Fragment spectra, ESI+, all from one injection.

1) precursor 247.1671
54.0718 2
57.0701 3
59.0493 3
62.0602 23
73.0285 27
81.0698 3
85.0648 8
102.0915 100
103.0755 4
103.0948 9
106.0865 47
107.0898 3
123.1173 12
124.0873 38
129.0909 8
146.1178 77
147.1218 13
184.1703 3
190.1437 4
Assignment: Best ion formula, uncertain: C12H19N6+. The call may need more than this one scan. Much of the strong signal is not assigned to this ion. The spectrum may be mixed. Observed at 0.9 min. Energy setting: 30.

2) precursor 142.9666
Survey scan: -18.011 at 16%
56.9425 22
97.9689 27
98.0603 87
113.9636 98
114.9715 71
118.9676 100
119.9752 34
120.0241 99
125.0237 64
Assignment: Likely inorganic or metal-containing ion. Estimated probability 0.80. Observed at 0.9 min. Energy setting: 30.

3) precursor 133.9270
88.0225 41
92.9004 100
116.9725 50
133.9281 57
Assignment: Likely inorganic or metal-containing ion. This scan alone may not settle the call. Estimated probability 0.78. Observed at 0.9 min. Energy setting: 30.

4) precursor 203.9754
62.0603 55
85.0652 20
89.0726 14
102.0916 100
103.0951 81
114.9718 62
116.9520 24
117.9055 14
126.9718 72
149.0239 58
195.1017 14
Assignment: Unassigned. The spectrum may be mixed. Observed at 0.9 min. Energy setting: 30.

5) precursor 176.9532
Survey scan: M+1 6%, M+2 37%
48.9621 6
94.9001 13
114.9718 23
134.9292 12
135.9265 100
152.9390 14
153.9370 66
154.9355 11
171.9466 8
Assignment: Likely inorganic or metal-containing ion. Estimated probability 0.80. Observed at 0.9 min. Energy setting: 30.

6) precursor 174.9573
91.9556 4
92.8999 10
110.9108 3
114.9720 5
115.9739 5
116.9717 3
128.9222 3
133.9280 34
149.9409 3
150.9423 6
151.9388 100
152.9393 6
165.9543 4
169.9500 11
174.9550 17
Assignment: Likely inorganic or metal-containing ion. Estimated probability 0.80. The spectrum may be mixed. Observed at 0.9 min. Energy setting: 30.

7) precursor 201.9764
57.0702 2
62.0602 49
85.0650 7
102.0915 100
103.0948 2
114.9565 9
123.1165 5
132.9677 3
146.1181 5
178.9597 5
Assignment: No annotation. The spectrum may be mixed. Observed at 0.9 min. Energy setting: 30.

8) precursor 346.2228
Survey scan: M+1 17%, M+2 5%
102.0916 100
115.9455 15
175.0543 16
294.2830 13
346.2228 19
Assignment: Best ion formula, uncertain: C17H32NO6+. Estimated probability 0.51. Observed at 0.9 min. Energy setting: 30.
Fragment ions: m/z 102.0916 C5H12NO+; m/z 346.2228 C17H32NO6+ precursor

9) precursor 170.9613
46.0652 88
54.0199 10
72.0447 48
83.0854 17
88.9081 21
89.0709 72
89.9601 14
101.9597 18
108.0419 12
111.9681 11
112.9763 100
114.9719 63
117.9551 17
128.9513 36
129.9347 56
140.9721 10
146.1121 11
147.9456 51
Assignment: Likely inorganic or metal-containing ion. Estimated probability 0.65. The spectrum may be mixed. Observed at 0.9 min. Energy setting: 30.

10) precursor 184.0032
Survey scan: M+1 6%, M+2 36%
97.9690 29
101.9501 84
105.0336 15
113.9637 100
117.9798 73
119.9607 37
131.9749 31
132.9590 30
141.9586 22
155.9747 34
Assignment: Likely inorganic or metal-containing ion. Estimated probability 0.65. Observed at 1.0 min. Energy setting: 30.

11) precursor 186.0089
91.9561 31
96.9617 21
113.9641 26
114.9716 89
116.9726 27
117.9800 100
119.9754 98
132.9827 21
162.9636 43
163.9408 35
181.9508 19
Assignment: Likely inorganic or metal-containing ion. Estimated probability 0.80. The spectrum may be mixed. Observed at 1.0 min. Energy setting: 30.

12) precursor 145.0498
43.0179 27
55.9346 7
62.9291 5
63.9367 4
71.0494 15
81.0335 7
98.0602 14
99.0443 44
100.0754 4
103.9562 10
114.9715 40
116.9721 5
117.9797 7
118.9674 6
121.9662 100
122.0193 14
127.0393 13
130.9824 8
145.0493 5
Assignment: Composition C6H9O4+; not identified further. Much of the strong signal is not assigned to this ion. The spectrum may be mixed. Observed at 1.1 min. Energy setting: 30.

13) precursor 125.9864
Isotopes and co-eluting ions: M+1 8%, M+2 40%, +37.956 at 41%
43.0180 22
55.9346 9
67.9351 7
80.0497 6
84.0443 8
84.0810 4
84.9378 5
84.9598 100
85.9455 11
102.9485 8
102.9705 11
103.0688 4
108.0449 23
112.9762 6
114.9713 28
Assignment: Likely inorganic or metal-containing ion. Estimated probability 0.80. Observed at 1.1 min. Energy setting: 30.

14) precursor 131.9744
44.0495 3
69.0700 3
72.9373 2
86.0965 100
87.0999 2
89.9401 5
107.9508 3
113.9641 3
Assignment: Likely iron adduct ion: FeC2H6NO2+. This scan alone may not settle the call. Estimated probability 0.95. The spectrum may be mixed. Observed at 1.2 min. Energy setting: 30.

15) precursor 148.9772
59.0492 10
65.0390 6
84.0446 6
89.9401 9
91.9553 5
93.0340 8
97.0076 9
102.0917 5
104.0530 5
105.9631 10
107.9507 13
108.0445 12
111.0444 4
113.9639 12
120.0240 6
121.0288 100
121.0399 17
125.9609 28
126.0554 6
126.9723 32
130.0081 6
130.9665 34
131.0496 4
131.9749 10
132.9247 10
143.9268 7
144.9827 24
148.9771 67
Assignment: Likely iron adduct ion: FeC3H6N2Na+. This scan alone may not settle the call. Estimated probability 0.94. The spectrum may be mixed. Observed at 1.2 min. Energy setting: 30.

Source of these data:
Mass spectrometer: Thermo Orbitrap Exploris 120
Method: positive ion mode
Material: sterilized milk culture
Group: psychrophile
Treatment: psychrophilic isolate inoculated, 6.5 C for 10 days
Strain: isolate B61
Run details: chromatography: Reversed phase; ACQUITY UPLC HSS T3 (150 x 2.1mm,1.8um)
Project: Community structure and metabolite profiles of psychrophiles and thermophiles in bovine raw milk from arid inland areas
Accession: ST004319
